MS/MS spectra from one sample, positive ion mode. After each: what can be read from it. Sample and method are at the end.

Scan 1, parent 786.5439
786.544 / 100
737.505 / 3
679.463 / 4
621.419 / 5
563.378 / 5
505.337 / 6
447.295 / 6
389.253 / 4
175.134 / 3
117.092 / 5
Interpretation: Tentative composition C44H78NNaO7P+. This ion alone may not settle the call. Retention time: 580 s.

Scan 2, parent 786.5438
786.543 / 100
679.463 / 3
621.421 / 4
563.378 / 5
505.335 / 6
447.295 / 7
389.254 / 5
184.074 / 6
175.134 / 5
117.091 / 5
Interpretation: Tentative composition C44H78NNaO7P+. This ion alone may not settle the call. Estimated probability 0.76. Retention time: 576 s.
Annotated peaks: 117.091: C6H13O2+ | 175.134: C9H19O3+ | 505.335: C29H48NO4P+• | 621.421: C35H60NO6P+• | 679.463: C38H66NO7P+• | 786.543: C44H78NNaO7P+ (precursor)

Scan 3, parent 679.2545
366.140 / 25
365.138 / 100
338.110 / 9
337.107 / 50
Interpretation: Tentative formulas, best first: C40H39O10+ (93% of fragment height). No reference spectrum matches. Retention time: 562 s.

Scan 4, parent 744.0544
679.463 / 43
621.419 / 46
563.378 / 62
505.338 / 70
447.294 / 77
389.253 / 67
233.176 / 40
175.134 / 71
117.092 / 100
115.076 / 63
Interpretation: No confident formula. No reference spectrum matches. Retention time: 569 s.

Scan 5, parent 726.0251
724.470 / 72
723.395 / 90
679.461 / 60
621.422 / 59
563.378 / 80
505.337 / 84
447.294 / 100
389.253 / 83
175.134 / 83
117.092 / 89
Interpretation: Low-mass fragments fit 117.092 C6H13O2+. No confident formula. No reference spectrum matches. Retention time: 555 s.

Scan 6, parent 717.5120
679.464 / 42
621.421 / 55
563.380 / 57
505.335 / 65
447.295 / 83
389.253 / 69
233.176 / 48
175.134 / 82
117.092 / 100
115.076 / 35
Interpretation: Low-mass fragments fit 117.092 C6H13O2+, 115.076 C6H11O2+. No confident formula. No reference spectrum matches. Retention time: 555 s.

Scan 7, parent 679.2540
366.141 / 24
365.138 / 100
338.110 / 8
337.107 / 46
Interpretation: Tentative formulas, best first: C40H39O10+ (87% of fragment height). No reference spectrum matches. Retention time: 557 s.

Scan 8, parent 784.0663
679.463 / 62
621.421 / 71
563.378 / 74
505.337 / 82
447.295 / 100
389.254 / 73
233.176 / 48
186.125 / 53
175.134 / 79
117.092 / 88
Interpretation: No confident formula. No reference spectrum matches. Retention time: 579 s.

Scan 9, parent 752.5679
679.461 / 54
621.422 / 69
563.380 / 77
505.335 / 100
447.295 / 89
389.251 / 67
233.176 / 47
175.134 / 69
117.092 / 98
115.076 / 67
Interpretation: Low-mass fragments fit 117.092 C6H13O2+. No confident formula. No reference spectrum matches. Retention time: 571 s.

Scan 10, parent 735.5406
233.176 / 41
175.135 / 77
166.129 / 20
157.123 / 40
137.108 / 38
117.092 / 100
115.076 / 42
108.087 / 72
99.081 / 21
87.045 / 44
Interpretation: Tentative composition C42H76N2O6P+. A better scan would help confirm this. Estimated probability 0.83. Retention time: 567 s.
Annotated peaks: 87.045: C4H7O2+ | 99.081: C6H11O+ | 115.076: C6H11O2+ | 117.092: C6H13O2+ | 137.108: C8H13N2+ | 157.123: C9H17O2+ | 175.135: C9H19O3+

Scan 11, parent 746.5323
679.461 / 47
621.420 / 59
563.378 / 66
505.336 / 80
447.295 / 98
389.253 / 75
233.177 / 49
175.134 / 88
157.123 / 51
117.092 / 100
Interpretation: No confident formula. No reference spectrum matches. Retention time: 566 s.

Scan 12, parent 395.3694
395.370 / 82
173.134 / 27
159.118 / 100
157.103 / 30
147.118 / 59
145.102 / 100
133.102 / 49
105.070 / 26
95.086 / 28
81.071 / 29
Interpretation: Ion C29H47+, likely [M+H-2H2O]+ of C29H50O2; structure open. Class: Steroids and steroid derivatives. Estimated probability 0.90. Retention time: 556 s.
Annotated peaks: 81.071: C6H9+ | 95.086: C7H11+ | 105.070: C8H9+ | 133.102: C10H13+ | 145.102: C11H13+ | 147.118: C11H15+ | 157.103: C12H13+ | 159.118: C12H15+ | 173.134: C13H17+ | 395.370: C29H47+ (precursor)

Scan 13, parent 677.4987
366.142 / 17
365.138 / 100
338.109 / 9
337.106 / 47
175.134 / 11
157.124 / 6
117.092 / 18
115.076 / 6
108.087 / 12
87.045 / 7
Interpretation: Low-mass fragments fit 117.092 C6H13O2+, 115.076 C6H11O2+, 87.045 C4H7O2+. No confident formula. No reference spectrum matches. Retention time: 542 s.

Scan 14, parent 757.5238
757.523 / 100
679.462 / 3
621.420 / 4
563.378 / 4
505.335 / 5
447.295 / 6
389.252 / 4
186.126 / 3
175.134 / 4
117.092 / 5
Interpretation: Tentative composition C42H75N2NaO6P+. This ion alone may not settle the call. Estimated probability 0.85. Retention time: 566 s.
Annotated peaks: 117.092: C6H13O2+ | 175.134: C9H19O3+ | 186.126: C11H17NNa+ | 447.295: C20H45N2NaO5P+ | 505.335: C29H48NO4P+• | 563.378: C32H54NO5P+• | 621.420: C35H60NO6P+• | 757.523: C42H75N2NaO6P+ (precursor)

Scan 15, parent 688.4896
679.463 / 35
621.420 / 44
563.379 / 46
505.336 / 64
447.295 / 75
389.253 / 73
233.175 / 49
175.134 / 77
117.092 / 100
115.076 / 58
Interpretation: Low-mass fragments fit 117.092 C6H13O2+. No confident formula. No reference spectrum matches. Retention time: 545 s.

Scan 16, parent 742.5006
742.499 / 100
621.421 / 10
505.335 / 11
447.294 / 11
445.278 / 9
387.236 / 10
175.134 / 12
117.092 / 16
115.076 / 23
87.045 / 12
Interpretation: Low-mass fragments fit 117.092 C6H13O2+, 87.045 C4H7O2+. Tentative formulas, best first: C40H73NO9P+ (92% of fragment height). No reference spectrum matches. Retention time: 573 s.

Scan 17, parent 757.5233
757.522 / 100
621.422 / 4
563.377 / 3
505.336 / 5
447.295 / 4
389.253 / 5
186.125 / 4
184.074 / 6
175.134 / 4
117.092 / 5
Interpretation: Tentative composition C42H75N2NaO6P+. This ion alone may not settle the call. Estimated probability 0.83. Retention time: 564 s.
Annotated peaks: 117.092: C6H13O2+ | 175.134: C9H19O3+ | 186.125: C11H17NNa+ | 389.253: C17H39N2NaO4P+ | 447.295: C20H45N2NaO5P+ | 505.336: C23H51N2NaO6P+ | 621.422: C35H60NO6P+• | 757.522: C42H75N2NaO6P+ (precursor)

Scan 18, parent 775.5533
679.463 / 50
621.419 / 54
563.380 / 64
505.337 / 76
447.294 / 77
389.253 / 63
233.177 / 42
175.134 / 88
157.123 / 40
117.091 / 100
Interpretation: No confident formula. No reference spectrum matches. Retention time: 577 s.

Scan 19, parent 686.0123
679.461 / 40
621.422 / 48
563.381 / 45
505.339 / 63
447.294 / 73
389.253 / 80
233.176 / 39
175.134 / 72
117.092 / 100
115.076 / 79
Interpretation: Low-mass fragments fit 117.092 C6H13O2+, 115.076 C6H11O2+. No confident formula. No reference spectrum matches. Retention time: 545 s.

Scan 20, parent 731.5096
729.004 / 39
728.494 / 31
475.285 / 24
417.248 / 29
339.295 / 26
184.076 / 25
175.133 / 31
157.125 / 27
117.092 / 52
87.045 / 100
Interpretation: Low-mass fragments fit 117.092 C6H13O2+, 87.045 C4H7O2+. No confident formula. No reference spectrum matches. Retention time: 576 s.

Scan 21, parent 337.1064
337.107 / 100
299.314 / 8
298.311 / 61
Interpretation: Tentative composition C18H18NaO5+. A better scan would help confirm this. Retention time: 544 s.

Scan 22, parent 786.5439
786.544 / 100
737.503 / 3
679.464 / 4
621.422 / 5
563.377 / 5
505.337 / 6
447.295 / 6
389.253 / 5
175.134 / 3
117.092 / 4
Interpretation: Tentative composition C44H78NNaO7P+. This ion alone may not settle the call. Retention time: 579 s.

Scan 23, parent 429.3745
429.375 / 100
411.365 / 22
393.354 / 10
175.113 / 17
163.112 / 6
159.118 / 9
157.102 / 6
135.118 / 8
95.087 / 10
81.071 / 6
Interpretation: Tentatively CCC(CCC(C)C1CCC2C3C(=O)C=C4CC(O)CCC4(C)C3CCC12C)C(C)C or a related isomer (C29H48O2, [M+H]+). Class: Steroids and steroid derivatives. Estimated probability 0.51. Retention time: 567 s.
Chance of each structure for C29H48O2 [M+H]+: CCC(CCC(C)C1CCC2C3C(=O)C=C4CC(O)CCC4(C)C3CCC12C)C(C)C (0.24) | 6alpha-hydroxystigmast-4-en-3-one, CCC(CCC(C)C1CCC2C3CC(O)C4=CC(=O)CCC4(C)C3CCC12C)C(C)C (0.10) | CCC(CCC(C)C1CCC2C3C(C=O)=C4CC(O)CCC4(C)C3CCC12C)C(C)C (0.05) | something else (0.61)
Annotated peaks: 81.071: C6H9+ | 135.118: C10H15+ | 157.102: C12H13+ | 159.118: C12H15+ | 163.112: C11H15O+ | 175.113: C12H15O+ | 393.354: C29H45+ (2 H2O lost) | 411.365: C29H47O+ (H2O lost) | 429.375: C29H49O2+ (precursor)

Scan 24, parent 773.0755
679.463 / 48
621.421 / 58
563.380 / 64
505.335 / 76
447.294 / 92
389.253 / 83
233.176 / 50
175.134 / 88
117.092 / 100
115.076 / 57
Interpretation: Low-mass fragments fit 115.076 C6H11O2+. No confident formula. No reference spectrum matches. Retention time: 581 s.

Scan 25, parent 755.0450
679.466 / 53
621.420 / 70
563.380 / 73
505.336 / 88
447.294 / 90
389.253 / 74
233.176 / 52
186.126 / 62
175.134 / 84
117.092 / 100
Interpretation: Low-mass fragments fit 117.092 C6H13O2+. No confident formula. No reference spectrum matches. Retention time: 566 s.

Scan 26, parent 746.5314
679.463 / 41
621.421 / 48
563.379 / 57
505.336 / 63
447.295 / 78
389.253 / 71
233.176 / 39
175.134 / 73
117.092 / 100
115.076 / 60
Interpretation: Low-mass fragments fit 117.092 C6H13O2+. No confident formula. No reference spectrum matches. Retention time: 569 s.

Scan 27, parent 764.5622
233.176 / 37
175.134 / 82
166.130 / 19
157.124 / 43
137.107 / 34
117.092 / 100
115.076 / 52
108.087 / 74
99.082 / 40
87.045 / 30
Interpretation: Tentatively the lipid PC O-36:6 (C44H78NO7P, [M+H]+). A better scan would help confirm this. Estimated probability 0.69. Retention time: 579 s.
Annotated peaks: 87.045: C4H7O2+ | 99.082: C6H11O+ | 115.076: C6H11O2+ | 117.092: C6H13O2+ | 157.124: C9H17O2+ | 175.134: C9H19O3+ | 233.176: C12H25O4+

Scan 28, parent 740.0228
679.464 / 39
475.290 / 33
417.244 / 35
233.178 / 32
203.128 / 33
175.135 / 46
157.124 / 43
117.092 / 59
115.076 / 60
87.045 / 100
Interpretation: Low-mass fragments fit 157.124 C9H17O2+, 117.092 C6H13O2+, 115.076 C6H11O2+, 87.045 C4H7O2+. No confident formula. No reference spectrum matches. Retention time: 574 s.

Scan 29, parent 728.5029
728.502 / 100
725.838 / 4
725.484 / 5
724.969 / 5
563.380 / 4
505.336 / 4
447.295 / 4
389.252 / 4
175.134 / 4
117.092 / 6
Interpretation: Low-mass fragments fit 117.092 C6H13O2+. No confident formula. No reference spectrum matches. Retention time: 553 s.

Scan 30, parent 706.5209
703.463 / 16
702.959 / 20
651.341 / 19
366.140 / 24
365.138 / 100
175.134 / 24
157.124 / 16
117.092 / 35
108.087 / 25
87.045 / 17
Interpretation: Low-mass fragments fit 117.092 C6H13O2+, 87.045 C4H7O2+. No confident formula. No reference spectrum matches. Retention time: 554 s.

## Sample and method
Organism: Homo sapiens
Mass spectrometer: maXis
Preparation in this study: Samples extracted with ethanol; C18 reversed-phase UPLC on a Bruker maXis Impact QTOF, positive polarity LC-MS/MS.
Run details: method: C18 RP-UPLC maXis Impact positive mode; clinical group: healthy late preterm infant
Accession: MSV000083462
